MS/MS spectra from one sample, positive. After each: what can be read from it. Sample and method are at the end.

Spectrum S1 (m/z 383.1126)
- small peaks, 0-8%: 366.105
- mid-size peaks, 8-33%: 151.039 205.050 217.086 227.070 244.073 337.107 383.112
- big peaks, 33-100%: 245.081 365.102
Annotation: C21H19O7+; most likely C21H18O7 as [M+H]+. No structure assigned. Retention time: 35.1 min.

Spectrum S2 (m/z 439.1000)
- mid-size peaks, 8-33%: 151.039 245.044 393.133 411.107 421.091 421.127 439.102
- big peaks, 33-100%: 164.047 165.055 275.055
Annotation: Losses from the precursor: H2O to 421.091, CO to 411.107. No formula scored well. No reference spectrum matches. Retention time: 34.3 min.

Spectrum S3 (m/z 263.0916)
- small peaks, 0-8%: 111.044 [C6H7O2+] 124.048 234.084 244.069
- mid-size peaks, 8-33%: 124.052 [C7H8O2+•] 125.060 [C7H9O2+] 141.055 [C7H9O3+] 263.091 [C14H15O5+ (precursor)]
- big peaks, 33-100%: 123.044 [C7H7O2+] 139.039 [C7H7O3+]
Annotation: Tentatively violaceol-II, Cc1cc(O)c(Oc2cc(C)cc(O)c2O)c(O)c1 or a related isomer (C14H14O5, [M+H]+). Class: Benzene and substituted derivatives. Confidence 0.69. Retention time: 34.7 min.
Chance of each structure for C14H14O5 [M+H]+: violaceol i, Cc1cc(O)c(O)c(Oc2cc(C)cc(O)c2O)c1 22% | violaceol-II, Cc1cc(O)c(Oc2cc(C)cc(O)c2O)c(O)c1 17% | 3-(2,3-dihydroxy-6-methylphenoxy)-4-methylbenzene-1,2-diol, Cc1ccc(O)c(O)c1Oc1c(C)ccc(O)c1O 5% | 3-(2,3-dihydroxy-4-methylphenoxy)-6-methylbenzene-1,2-diol, Cc1ccc(Oc2ccc(C)c(O)c2O)c(O)c1O 3% | not listed 53%

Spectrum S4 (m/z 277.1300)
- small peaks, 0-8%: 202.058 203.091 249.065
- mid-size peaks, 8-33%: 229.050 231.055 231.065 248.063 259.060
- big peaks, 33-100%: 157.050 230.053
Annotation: Tentatively Triethyl citrate, CCOC(=O)CC(O)(CC(=O)OCC)C(=O)OCC or a related isomer (C12H20O7, [M+H]+). Retention time: 35.2 min.

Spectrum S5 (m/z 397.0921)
- mid-size peaks, 8-33%: 245.044 [C13H9O5+] 259.060 [C14H11O5+] 260.068 [C14H12O5+•] 369.097 [C20H17O7+ (loss of CO)] 379.081 [C21H15O7+ (loss of H2O)]
- big peaks, 33-100%: 109.029 [C6H5O2+] 287.055 [C15H11O6+] 323.091 351.086 [C20H15O6+ (loss of CH2O2)] 397.092 [C21H17O8+ (precursor)]
Annotation: C21H17O8+; most likely C21H16O8 as [M+H]+. No structure assigned. Confidence 0.96. Retention time: 34.5 min.
Chance of each structure for C21H16O8 [M+H]+: CC1=CC(=O)C2(O)C(=O)C3=C(O)C(=O)C4=C(Oc5cc(C)cc(O)c5O4)C3(C)C12 26% | CC1=CC(=O)C2(O)C(=O)C3=C(O)C(=O)C4=C(Oc5c(O)cc(C)cc5O4)C3(C)C12 17% | not listed 57%

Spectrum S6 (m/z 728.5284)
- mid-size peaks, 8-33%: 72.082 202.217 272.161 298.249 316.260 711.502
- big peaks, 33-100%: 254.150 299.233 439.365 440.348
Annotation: Small ions: 72.082 C4H10N+. No formula scored well. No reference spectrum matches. Retention time: 35.3 min.

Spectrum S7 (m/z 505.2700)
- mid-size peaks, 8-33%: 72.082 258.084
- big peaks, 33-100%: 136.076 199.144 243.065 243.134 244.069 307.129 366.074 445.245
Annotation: Small ions: 136.076 C8H10NO+, 72.082 C4H10N+. No formula scored well. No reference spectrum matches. Retention time: 34.3 min.

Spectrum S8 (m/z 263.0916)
- small peaks, 0-8%: 140.047 216.102 234.113 244.069
- mid-size peaks, 8-33%: 123.044 [C7H7O2+] 124.052 125.060 [C7H9O2+] 141.055 [C7H9O3+] 263.091 [C14H15O5+ (precursor)]
- big peaks, 33-100%: 139.039 [C7H7O3+]
Annotation: Tentatively violaceol-II, Cc1cc(O)c(Oc2cc(C)cc(O)c2O)c(O)c1 or a related isomer (C14H14O5, [M+H]+). Class: Benzene and substituted derivatives. Confidence 0.70. Retention time: 34.4 min.
Chance of each structure for C14H14O5 [M+H]+: violaceol i, Cc1cc(O)c(O)c(Oc2cc(C)cc(O)c2O)c1 22% | violaceol-II, Cc1cc(O)c(Oc2cc(C)cc(O)c2O)c(O)c1 17% | 3-(2,3-dihydroxy-6-methylphenoxy)-4-methylbenzene-1,2-diol, Cc1ccc(O)c(O)c1Oc1c(C)ccc(O)c1O 5% | 3-(2,3-dihydroxy-4-methylphenoxy)-6-methylbenzene-1,2-diol, Cc1ccc(Oc2ccc(C)c(O)c2O)c(O)c1O 3% | not listed 53%

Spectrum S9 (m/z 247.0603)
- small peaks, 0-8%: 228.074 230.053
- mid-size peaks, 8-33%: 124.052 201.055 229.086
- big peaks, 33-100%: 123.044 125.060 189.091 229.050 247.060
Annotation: C13H11O5+; most likely C13H10O5 as [M+H]+. No structure assigned. Retention time: 34.8 min.

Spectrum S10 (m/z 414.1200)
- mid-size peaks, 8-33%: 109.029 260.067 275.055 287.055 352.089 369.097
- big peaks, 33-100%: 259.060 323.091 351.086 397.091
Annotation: C21H20NO8+; most likely C21H16O8 as [M+NH4]+. No structure assigned. Retention time: 34.5 min.

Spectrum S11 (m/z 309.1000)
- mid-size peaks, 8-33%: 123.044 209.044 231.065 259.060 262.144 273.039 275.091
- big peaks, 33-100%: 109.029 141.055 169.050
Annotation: Best ion formula, uncertain: C15H18ClN2O3+. Retention time: 34.9 min.

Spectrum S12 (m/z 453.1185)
- small peaks, 0-8%: 315.086 425.124 [C23H21O8+ (loss of CO)] 435.107
- mid-size peaks, 8-33%: 276.063 299.091 [C17H15O5+] 300.099 453.117 [C24H21O9+ (precursor)]
- big peaks, 33-100%: 178.063 [C10H10O3+•] 179.070 [C10H11O3+] 275.055 [C14H11O6+]
Annotation: C24H21O9+; most likely C24H20O9 as [M+H]+. No structure assigned. Confidence 0.89. Retention time: 34.3 min.

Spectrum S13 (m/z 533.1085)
- mid-size peaks, 8-33%: 365.066 [C20H13O7+] 381.061 [C20H13O8+] 382.068 [C20H14O8+•]
- big peaks, 33-100%: 366.073 [C20H14O7+•] 394.068 [C21H14O8+•] 409.055 [C21H13O9+] 459.108 [C26H19O8+ (loss of C2H2O3)] 487.102 [C27H19O9+ (loss of CH2O2)] 515.098 [C28H19O10+ (loss of H2O)] 533.108 [C28H21O11+ (precursor)]
Annotation: C28H21O11+; most likely C28H20O11 as [M+H]+. No structure assigned. Confidence 0.84. Retention time: 34.4 min.

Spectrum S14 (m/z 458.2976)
- mid-size peaks, 8-33%: 84.045 [C4H6NO+] 87.056 [C3H7N2O+] 115.051 [C4H7N2O2+] 128.082 [C5H10N3O+] 129.066 [C5H9N2O2+] 179.070 [C10H11O3+]
- big peaks, 33-100%: 101.071 [C4H9N2O+] 146.092 [C5H12N3O2+] 226.082 [C9H12N3O4+] 313.212 [C14H27N5O3+•]
Annotation: Tentatively Penicimutalide G, CCCCCCCCCC(O)CC(=O)NC(CC(N)=O)C(=O)NC(CCC(N)=O)C(N)=O or a related isomer (C21H39N5O6, [M+H]+). Class: Carboxylic acids and derivatives. Confidence 0.52. Retention time: 34.9 min.
Chance of each structure for C21H39N5O6 [M+H]+: Penicimutalide G, CCCCCCCCCC(O)CC(=O)NC(CC(N)=O)C(=O)NC(CCC(N)=O)C(N)=O 42% | not listed 58%

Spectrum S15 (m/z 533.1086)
- mid-size peaks, 8-33%: 353.065 [C19H13O7+] 381.061 [C20H13O8+] 394.068 395.076 410.062 487.102 [C27H19O9+ (loss of CH2O2)]
- big peaks, 33-100%: 366.073 [C20H14O7+•] 409.055 [C21H13O9+] 515.097 [C28H19O10+ (loss of H2O)] 533.108 [C28H21O11+ (precursor)]
Annotation: C28H21O11+; most likely C28H20O11 as [M+H]+. No structure assigned. Confidence 0.84. Retention time: 34.6 min.

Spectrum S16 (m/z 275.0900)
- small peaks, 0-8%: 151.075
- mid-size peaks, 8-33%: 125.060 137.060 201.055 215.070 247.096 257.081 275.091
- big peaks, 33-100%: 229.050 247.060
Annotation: Losses from the precursor: H2O to 257.081, CO to 247.096, C2H4 to 247.060, C2H6O to 229.050. Small ions: 125.060 C7H9O2+. No formula scored well. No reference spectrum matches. Retention time: 34.3 min.

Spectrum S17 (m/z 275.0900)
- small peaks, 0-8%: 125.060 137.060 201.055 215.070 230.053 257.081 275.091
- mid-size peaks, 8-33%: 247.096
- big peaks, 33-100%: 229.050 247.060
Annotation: Losses from the precursor: C2H4 to 247.060, C2H6O to 229.050. No formula scored well. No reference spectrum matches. Retention time: 34.6 min.

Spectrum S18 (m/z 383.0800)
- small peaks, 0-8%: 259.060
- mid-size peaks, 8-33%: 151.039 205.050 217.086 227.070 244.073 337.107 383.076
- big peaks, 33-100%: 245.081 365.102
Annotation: Reads as metal adduct ion. Confidence 0.54. Retention time: 34.7 min.

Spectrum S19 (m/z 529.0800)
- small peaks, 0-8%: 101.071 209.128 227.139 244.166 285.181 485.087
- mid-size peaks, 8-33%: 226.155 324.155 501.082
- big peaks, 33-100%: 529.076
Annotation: Small ions: 101.071 C4H9N2O+. No formula scored well. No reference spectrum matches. Retention time: 34.6 min.

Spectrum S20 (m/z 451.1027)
- mid-size peaks, 8-33%: 363.086 [C21H15O6+ (loss of C3H4O3)] 377.102 [C22H17O6+ (loss of C2H2O3)] 405.097 [C23H17O7+ (loss of CH2O2)] 433.092 [C24H17O8+ (loss of H2O)]
- big peaks, 33-100%: 163.039 [C9H7O3+] 287.055 [C15H11O6+] 381.097 [C21H17O7+ (loss of C3H2O2)] 407.113 [C23H19O7+ (loss of CO2)] 423.107 [C23H19O8+ (loss of CO)] 451.102 [C24H19O9+ (precursor)]
Annotation: Best ion formula, uncertain: C24H19O9+. A better scan would help confirm this. Confidence 0.73. Retention time: 34.9 min.

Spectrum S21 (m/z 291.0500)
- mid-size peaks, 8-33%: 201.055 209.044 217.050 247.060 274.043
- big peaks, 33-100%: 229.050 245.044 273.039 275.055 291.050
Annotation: C14H11O7+; most likely C14H10O7 as [M+H]+. No structure assigned. Retention time: 34.9 min.

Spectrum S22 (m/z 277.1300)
- small peaks, 0-8%: 125.060 [C7H9O2+] 203.091 [C9H15O5+ (loss of C3H6O2)] 229.050 231.055 259.060
- mid-size peaks, 8-33%: 153.055 231.065 248.064
- big peaks, 33-100%: 157.050 [C7H9O4+] 230.053
Annotation: Tentatively Triethyl citrate, CCOC(=O)CC(O)(CC(=O)OCC)C(=O)OCC or a related isomer (C12H20O7, [M+H]+). Confidence 0.66. Retention time: 34.7 min.
Chance of each structure for C12H20O7 [M+H]+: Triethyl citrate, CCOC(=O)CC(O)(CC(=O)OCC)C(=O)OCC 42% | not listed 58%

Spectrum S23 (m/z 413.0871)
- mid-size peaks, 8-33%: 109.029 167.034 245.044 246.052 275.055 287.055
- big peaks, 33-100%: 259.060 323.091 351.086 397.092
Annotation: Ion formula C21H17O9+; adduct and structure open. Retention time: 35.1 min.

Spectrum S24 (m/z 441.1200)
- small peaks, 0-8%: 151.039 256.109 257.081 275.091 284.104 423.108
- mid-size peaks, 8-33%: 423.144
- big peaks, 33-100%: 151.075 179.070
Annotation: Ranked ion formulas (unconfirmed): C24H17N4O5+ (75% of fragment height). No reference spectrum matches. Retention time: 35.0 min.

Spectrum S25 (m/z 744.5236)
- mid-size peaks, 8-33%: 72.082 [C4H10N+] 284.160 298.249 316.260 727.496
- big peaks, 33-100%: 270.145 288.155 299.233 439.364 440.348 [C22H44N6O3+•]
Annotation: C36H70N7O9+; most likely C36H69N7O9 as [M+H]+. No structure assigned. Confidence 0.89. Retention time: 35.0 min.

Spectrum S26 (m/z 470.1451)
- small peaks, 0-8%: 197.154 276.062 300.099 315.086 435.108
- mid-size peaks, 8-33%: 299.091 [C17H15O5+] 453.118 [C24H21O9+ (loss of NH3)]
- big peaks, 33-100%: 178.063 [C10H10O3+•] 179.070 [C10H11O3+] 275.055
Annotation: C24H24NO9+; most likely C24H20O9 as [M+NH4]+. No structure assigned. Confidence 0.94. Retention time: 34.5 min.

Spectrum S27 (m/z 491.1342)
- small peaks, 0-8%: 231.065 [C13H11O4+] 353.099 415.102
- mid-size peaks, 8-33%: 351.086 [C20H15O6+] 417.133 [C25H21O6+ (loss of C2H2O3)] 463.139 [C26H23O8+ (loss of CO)]
- big peaks, 33-100%: 352.094 445.128 [C26H21O7+ (loss of CH2O2)] 473.123 [C27H21O8+ (loss of H2O)] 491.134 [C27H23O9+ (precursor)]
Annotation: C27H23O9+; most likely C27H22O9 as [M+H]+. No structure assigned. Confidence 0.99. Retention time: 34.3 min.

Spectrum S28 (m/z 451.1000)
- mid-size peaks, 8-33%: 163.039 [C9H7O3+] 377.102 405.097 [C21H18NaO7+ (loss of CH2O2)] 408.084 436.079 [C21H17NaO9+•]
- big peaks, 33-100%: 287.055 [C15H11O6+] 407.113 [C21H20NaO7+ (loss of CO2)] 423.107 [C21H20NaO8+ (loss of CO)] 433.092 [C22H18NaO8+ (loss of H2O)] 451.102 [C22H20NaO9+ (precursor)]
Annotation: Best ion formula, uncertain: C22H20NaO9+. Another ion of the same compound would help confirm this. Confidence 0.79. Retention time: 34.6 min.

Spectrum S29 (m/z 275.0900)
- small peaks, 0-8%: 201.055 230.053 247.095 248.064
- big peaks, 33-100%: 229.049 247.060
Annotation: Losses from the precursor: C2H4 to 247.060, C2H6O to 229.049. No formula scored well. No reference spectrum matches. Retention time: 34.9 min.

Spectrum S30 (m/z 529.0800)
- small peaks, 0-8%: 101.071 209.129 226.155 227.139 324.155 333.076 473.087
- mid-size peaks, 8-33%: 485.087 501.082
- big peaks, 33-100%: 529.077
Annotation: Small ions: 101.071 C4H9N2O+. No formula scored well. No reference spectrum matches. Retention time: 34.9 min.

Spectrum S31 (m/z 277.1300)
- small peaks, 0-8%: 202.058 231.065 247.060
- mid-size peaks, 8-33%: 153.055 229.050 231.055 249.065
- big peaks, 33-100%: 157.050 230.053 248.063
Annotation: Best ion formula, uncertain: C12H21O7+. Retention time: 34.9 min.

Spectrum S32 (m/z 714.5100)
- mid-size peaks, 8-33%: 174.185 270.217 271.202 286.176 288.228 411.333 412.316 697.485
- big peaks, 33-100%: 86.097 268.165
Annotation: Losses from the precursor: NH3 to 697.485. Small ions: 174.185 C10H24NO+, 86.097 C5H12N+. No formula scored well. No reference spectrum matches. Retention time: 34.5 min.

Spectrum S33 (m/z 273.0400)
- small peaks, 0-8%: 155.034 161.060 189.055 215.047 217.050 [C12H9O4+ (loss of C2O2)] 220.039 246.048 255.065
- big peaks, 33-100%: 245.044 [C13H9O5+ (loss of CO)] 273.039 [C14H9O6+ (precursor)]
Annotation: Best ion formula, uncertain: C14H9O6+. Possibly formed in the source. Confidence 0.86. Retention time: 35.0 min.

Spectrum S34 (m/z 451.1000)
- mid-size peaks, 8-33%: 213.149 395.113 405.097 [C21H18NaO7+ (loss of CH2O2)] 408.084 436.079 [C21H17NaO9+•]
- big peaks, 33-100%: 178.063 [C10H10O3+•] 407.113 [C21H20NaO7+ (loss of CO2)] 423.107 [C21H20NaO8+ (loss of CO)] 433.092 [C22H18NaO8+ (loss of H2O)] 451.103 [C22H20NaO9+ (precursor)]
Annotation: Best ion formula, uncertain: C22H20NaO9+. Another ion of the same compound would help confirm this. Confidence 0.79. Retention time: 34.3 min.

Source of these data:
Source: Aspergillus nidulans
Instrument: Q Exactive
Study design: Aspergillus nidulans wild type is compared with a strain in which the histone deacetylase RpdA is knocked down, to see how HDAC loss changes the secondary metabolome. Three biological replicates of each strain were extracted with organic solvent.
Preparation in this study: Organic solvent extracts of fungal cultures analysed by LC-MS/MS on a Q Exactive.
Extract: organic solvent extract
Strain: FGSC A4
Genotype: rpdA knockdown
Title: Effect of HDAC inhibition on metabolome of Aspergillus nidulans and discovery of many aspercryptins
Accession: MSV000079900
